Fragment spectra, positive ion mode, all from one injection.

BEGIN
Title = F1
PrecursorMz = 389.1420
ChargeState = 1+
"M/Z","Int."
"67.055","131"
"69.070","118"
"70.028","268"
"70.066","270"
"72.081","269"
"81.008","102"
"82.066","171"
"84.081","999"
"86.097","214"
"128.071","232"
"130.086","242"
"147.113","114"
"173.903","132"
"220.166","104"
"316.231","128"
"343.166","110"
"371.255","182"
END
Fragments with one fitting formula: 86.097 C5H12N+, 84.081 C5H10N+, 82.066 C5H8N+, 72.081 C4H10N+, 70.066 C4H8N+, 70.028 C3H4NO+, 69.070 C5H9+, 67.055 C5H7+. Commonly read as 86.097 (leucine or isoleucine immonium), 84.081 (lysine or pipecolate immonium), 70.066 (proline immonium), though other structures fit. Elutes at 3.2 min.

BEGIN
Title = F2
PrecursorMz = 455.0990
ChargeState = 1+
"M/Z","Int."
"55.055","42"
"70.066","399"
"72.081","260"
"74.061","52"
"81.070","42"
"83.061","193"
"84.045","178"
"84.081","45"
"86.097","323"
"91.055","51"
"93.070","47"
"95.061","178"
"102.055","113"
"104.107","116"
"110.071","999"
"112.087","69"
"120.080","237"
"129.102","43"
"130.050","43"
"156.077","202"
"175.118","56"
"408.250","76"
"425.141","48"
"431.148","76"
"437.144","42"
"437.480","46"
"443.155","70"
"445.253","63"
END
Fragments with one fitting formula: 104.107 C5H14NO+, 102.055 C4H8NO2+, 95.061 C5H7N2+, 91.055 C7H7+, 86.097 C5H12N+, 84.045 C4H6NO+, 83.061 C4H7N2+, 74.061 C3H8NO+, 72.081 C4H10N+, 70.066 C4H8N+. Commonly read as 86.097 (leucine or isoleucine immonium), 84.045 (glutamate or glutamine fragment), 70.066 (proline immonium), though other structures fit. Elutes at 3.2 min.

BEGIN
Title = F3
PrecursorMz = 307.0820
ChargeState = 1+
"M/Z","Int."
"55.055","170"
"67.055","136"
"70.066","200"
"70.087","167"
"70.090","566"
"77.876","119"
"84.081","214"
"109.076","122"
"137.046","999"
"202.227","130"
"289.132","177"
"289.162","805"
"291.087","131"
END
Fragments with one fitting formula: 84.081 C5H10N+, 70.066 C4H8N+, 67.055 C5H7+, 55.055 C4H7+. Commonly read as 84.081 (lysine or pipecolate immonium), 70.066 (proline immonium), though other structures fit. Elutes at 3.2 min.

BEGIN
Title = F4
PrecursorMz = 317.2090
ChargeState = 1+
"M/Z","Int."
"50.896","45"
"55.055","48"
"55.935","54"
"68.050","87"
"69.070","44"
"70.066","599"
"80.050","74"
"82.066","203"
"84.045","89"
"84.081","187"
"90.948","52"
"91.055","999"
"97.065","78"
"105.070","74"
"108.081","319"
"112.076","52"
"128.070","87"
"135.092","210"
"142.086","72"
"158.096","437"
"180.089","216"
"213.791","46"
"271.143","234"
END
Fragments with one fitting formula: 108.081 C7H10N+, 105.070 C8H9+, 91.055 C7H7+, 84.081 C5H10N+, 84.045 C4H6NO+, 82.066 C5H8N+, 80.050 C5H6N+, 70.066 C4H8N+, 68.050 C4H6N+. Commonly read as 91.055 (benzyl or tropylium), 84.081 (lysine or pipecolate immonium), 70.066 (proline immonium), though other structures fit. Elutes at 3.2 min.

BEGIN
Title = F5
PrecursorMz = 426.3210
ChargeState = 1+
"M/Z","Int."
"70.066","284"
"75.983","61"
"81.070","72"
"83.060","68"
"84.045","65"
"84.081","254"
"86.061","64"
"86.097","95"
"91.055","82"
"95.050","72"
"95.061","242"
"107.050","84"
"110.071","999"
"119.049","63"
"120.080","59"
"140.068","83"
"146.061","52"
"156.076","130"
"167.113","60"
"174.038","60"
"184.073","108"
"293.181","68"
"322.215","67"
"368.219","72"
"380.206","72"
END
Fragments with one fitting formula: 95.061 C5H7N2+, 91.055 C7H7+, 86.097 C5H12N+, 86.061 C4H8NO+, 84.081 C5H10N+, 84.045 C4H6NO+, 83.060 C4H7N2+, 81.070 C6H9+, 70.066 C4H8N+. Commonly read as 84.081 (lysine or pipecolate immonium), 70.066 (proline immonium), though other structures fit. Elutes at 3.2 min.

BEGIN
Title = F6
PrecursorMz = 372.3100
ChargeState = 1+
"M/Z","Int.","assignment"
"55.055","71","C4H7+"
"57.041","63",""
"67.055","260","C5H7+"
"70.066","624","C4H8N+"
"72.081","444","C4H10N+"
"73.029","77","C3H5O2+"
"81.070","94","C6H9+"
"83.917","72",""
"84.045","388","C4H6NO+"
"84.081","415","C5H10N+"
"86.097","256","C5H12N+"
"91.054","85","C7H7+"
"95.086","73","C7H11+"
"110.072","90",""
"120.081","437","C8H10N+"
"128.071","60","C6H10NO2+"
"140.068","999",""
"175.119","95",""
"194.154","244","C12H20NO+"
"212.165","430","C12H22NO2+"
"222.148","227",""
"264.169","63",""
"269.185","294",""
"305.937","65",""
"315.148","110",""
"315.189","102",""
"350.023","69",""
"355.134","84",""
END
Tentative composition C21H42NO4+. A better scan would help confirm this. Elutes at 3.2 min.

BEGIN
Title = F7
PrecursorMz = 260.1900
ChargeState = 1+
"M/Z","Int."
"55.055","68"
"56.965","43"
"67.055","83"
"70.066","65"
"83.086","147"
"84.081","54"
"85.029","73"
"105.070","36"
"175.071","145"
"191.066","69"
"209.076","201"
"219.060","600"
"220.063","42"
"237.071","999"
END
Fragments with one fitting formula: 84.081 C5H10N+, 83.086 C6H11+, 70.066 C4H8N+, 67.055 C5H7+, 55.055 C4H7+. Elutes at 3.2 min.

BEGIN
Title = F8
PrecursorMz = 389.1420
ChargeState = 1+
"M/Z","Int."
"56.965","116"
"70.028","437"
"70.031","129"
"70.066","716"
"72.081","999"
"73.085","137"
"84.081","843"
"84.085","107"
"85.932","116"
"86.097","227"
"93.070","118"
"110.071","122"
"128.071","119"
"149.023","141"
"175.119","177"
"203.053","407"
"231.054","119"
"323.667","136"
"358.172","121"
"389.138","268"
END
Fragments with one fitting formula: 93.070 C7H9+, 86.097 C5H12N+, 84.081 C5H10N+, 72.081 C4H10N+, 70.066 C4H8N+, 70.028 C3H4NO+. Commonly read as 86.097 (leucine or isoleucine immonium), 84.081 (lysine or pipecolate immonium), 70.066 (proline immonium), though other structures fit. Elutes at 3.2 min.

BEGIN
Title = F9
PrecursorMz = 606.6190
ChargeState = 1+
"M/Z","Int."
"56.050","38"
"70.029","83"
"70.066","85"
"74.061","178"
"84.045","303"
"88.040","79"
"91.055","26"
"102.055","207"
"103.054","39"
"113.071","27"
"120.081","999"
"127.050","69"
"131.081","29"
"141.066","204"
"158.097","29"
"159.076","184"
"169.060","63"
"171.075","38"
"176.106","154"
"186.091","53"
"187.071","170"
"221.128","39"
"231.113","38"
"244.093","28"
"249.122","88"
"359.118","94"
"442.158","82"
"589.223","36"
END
Fragments with one fitting formula: 102.055 C4H8NO2+, 88.040 C3H6NO2+, 84.045 C4H6NO+, 74.061 C3H8NO+, 70.066 C4H8N+, 70.029 C3H4NO+. Commonly read as 84.045 (glutamate or glutamine fragment), though other structures fit. Candidate ion formulas, none certain: C40H80NO2+ 0.41. Elutes at 3.2 min.

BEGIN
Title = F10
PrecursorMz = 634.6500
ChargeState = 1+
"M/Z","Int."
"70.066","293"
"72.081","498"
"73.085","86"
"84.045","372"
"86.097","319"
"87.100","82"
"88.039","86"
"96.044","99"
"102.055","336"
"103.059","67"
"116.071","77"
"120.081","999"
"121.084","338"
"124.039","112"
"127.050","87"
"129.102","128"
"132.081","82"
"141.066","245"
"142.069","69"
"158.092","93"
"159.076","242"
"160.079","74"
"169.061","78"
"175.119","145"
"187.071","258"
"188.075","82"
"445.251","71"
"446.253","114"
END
Fragments with one fitting formula: 116.071 C5H10NO2+, 102.055 C4H8NO2+, 88.039 C3H6NO2+, 86.097 C5H12N+, 84.045 C4H6NO+, 72.081 C4H10N+, 70.066 C4H8N+. Commonly read as 86.097 (leucine or isoleucine immonium), 84.045 (glutamate or glutamine fragment), 70.066 (proline immonium), though other structures fit. Candidate ion formulas, none certain: C42H84NO2+ 0.46. Elutes at 3.2 min.

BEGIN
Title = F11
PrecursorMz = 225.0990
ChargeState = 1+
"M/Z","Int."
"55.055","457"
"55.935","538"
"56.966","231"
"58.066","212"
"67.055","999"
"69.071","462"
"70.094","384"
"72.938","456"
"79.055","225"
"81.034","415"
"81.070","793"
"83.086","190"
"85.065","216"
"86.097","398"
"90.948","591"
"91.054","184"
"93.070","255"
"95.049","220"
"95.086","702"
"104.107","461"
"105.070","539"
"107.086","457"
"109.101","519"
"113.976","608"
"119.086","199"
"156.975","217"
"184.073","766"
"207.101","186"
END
Fragments with one fitting formula: 119.086 C9H11+, 107.086 C8H11+, 105.070 C8H9+, 104.107 C5H14NO+, 95.086 C7H11+, 93.070 C7H9+, 91.054 C7H7+, 86.097 C5H12N+, 83.086 C6H11+, 81.070 C6H9+, 79.055 C6H7+, 69.071 C5H9+, 67.055 C5H7+, 58.066 C3H8N+, 55.055 C4H7+. Commonly read as 104.107 (choline), 91.054 (benzyl or tropylium), though other structures fit. Elutes at 3.2 min.

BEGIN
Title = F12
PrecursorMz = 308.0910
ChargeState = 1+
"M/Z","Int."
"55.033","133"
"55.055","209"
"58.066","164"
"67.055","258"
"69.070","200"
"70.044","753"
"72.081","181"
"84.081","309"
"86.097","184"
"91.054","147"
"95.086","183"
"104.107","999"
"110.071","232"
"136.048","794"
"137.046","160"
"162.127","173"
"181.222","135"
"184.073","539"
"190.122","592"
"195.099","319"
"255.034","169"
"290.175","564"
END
Fragments with one fitting formula: 104.107 C5H14NO+, 95.086 C7H11+, 91.054 C7H7+, 86.097 C5H12N+, 84.081 C5H10N+, 72.081 C4H10N+, 69.070 C5H9+, 67.055 C5H7+, 58.066 C3H8N+, 55.055 C4H7+. Commonly read as 104.107 (choline), 84.081 (lysine or pipecolate immonium), though other structures fit. Elutes at 3.2 min.

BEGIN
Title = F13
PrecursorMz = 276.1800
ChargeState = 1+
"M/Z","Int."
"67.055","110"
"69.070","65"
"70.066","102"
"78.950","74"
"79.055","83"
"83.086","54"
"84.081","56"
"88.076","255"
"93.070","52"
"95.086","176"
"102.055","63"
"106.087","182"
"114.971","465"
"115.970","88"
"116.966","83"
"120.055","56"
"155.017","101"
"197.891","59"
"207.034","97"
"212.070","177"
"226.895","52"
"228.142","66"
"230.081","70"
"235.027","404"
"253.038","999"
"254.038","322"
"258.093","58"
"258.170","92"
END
Tentative composition C13H26NO5+. A better scan would help confirm this. Some main peaks are unassigned, so the spectrum may be mixed. Elutes at 3.3 min.

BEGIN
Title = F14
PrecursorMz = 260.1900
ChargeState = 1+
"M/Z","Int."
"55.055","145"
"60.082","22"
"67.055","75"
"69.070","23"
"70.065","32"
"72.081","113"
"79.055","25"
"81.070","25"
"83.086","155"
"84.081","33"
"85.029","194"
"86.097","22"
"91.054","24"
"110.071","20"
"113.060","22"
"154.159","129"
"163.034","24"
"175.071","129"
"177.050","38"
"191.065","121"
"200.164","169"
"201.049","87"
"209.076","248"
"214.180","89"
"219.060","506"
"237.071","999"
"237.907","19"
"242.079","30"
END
Fragments with one fitting formula: 154.159 C10H20N+, 83.086 C6H11+, 72.081 C4H10N+, 67.055 C5H7+, 55.055 C4H7+. Elutes at 3.3 min.

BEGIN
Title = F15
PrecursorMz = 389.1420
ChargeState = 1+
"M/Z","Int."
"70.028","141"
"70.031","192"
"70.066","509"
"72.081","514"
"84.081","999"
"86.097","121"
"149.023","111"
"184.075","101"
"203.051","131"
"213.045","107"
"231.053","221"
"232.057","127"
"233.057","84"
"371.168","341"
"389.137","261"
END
Fragments with one fitting formula: 86.097 C5H12N+, 84.081 C5H10N+, 72.081 C4H10N+, 70.066 C4H8N+, 70.028 C3H4NO+. Commonly read as 84.081 (lysine or pipecolate immonium), 70.066 (proline immonium), though other structures fit. Elutes at 3.3 min.

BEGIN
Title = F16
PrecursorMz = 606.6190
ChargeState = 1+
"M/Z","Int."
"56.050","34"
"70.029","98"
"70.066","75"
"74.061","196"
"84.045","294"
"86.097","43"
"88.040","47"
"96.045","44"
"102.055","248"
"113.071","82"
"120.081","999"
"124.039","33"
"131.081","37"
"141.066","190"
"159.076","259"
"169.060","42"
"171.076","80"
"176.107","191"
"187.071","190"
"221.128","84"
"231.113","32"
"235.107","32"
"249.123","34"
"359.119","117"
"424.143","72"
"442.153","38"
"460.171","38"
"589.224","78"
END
Fragments with one fitting formula: 113.071 C5H9N2O+, 102.055 C4H8NO2+, 84.045 C4H6NO+, 74.061 C3H8NO+, 70.066 C4H8N+, 70.029 C3H4NO+. Commonly read as 84.045 (glutamate or glutamine fragment), though other structures fit. Candidate ion formulas, none certain: C40H80NO2+ 0.25. Elutes at 3.3 min.

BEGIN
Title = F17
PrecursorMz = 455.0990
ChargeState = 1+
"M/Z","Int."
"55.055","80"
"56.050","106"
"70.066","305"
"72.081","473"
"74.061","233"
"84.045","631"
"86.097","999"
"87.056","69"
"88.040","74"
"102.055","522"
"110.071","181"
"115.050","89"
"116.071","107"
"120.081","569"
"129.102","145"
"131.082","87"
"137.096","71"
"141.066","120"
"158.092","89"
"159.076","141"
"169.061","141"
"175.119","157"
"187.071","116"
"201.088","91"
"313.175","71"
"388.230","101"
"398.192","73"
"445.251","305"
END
Fragments with one fitting formula: 116.071 C5H10NO2+, 102.055 C4H8NO2+, 88.040 C3H6NO2+, 87.056 C3H7N2O+, 86.097 C5H12N+, 84.045 C4H6NO+, 74.061 C3H8NO+, 72.081 C4H10N+, 70.066 C4H8N+, 56.050 C3H6N+, 55.055 C4H7+. Commonly read as 86.097 (leucine or isoleucine immonium), 84.045 (glutamate or glutamine fragment), 70.066 (proline immonium), though other structures fit. Elutes at 3.3 min.

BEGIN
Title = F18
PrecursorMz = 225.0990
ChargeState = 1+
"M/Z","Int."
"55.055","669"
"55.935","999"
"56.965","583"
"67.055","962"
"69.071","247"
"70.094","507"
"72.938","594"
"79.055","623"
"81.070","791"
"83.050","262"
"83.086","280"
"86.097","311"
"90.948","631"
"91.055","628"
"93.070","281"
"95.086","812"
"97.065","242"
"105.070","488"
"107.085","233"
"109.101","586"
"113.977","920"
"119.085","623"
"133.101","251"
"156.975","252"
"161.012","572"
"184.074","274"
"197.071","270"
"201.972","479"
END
Fragments with one fitting formula: 133.101 C10H13+, 105.070 C8H9+, 95.086 C7H11+, 93.070 C7H9+, 91.055 C7H7+, 86.097 C5H12N+, 83.086 C6H11+, 81.070 C6H9+, 79.055 C6H7+, 69.071 C5H9+, 67.055 C5H7+, 55.055 C4H7+. Commonly read as 91.055 (benzyl or tropylium), though other structures fit. Elutes at 3.3 min.

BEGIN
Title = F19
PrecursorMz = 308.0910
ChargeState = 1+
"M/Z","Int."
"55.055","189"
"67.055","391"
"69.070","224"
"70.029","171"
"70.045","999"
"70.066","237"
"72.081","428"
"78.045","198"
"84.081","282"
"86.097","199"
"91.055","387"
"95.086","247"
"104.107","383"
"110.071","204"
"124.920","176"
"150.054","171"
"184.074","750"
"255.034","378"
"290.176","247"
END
Fragments with one fitting formula: 104.107 C5H14NO+, 95.086 C7H11+, 91.055 C7H7+, 86.097 C5H12N+, 84.081 C5H10N+, 72.081 C4H10N+, 70.066 C4H8N+, 70.029 C3H4NO+, 69.070 C5H9+, 67.055 C5H7+, 55.055 C4H7+. Commonly read as 104.107 (choline), 91.055 (benzyl or tropylium), 84.081 (lysine or pipecolate immonium), though other structures fit. Elutes at 3.3 min.

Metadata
Organism or sample type: Papio
Mass spectrometer: Q Exactive
Preparation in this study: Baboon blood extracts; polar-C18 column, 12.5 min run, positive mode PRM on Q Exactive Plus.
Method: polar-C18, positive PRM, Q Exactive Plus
Material: blood
Study: Massive UTEP BB Pos PRM 04192019
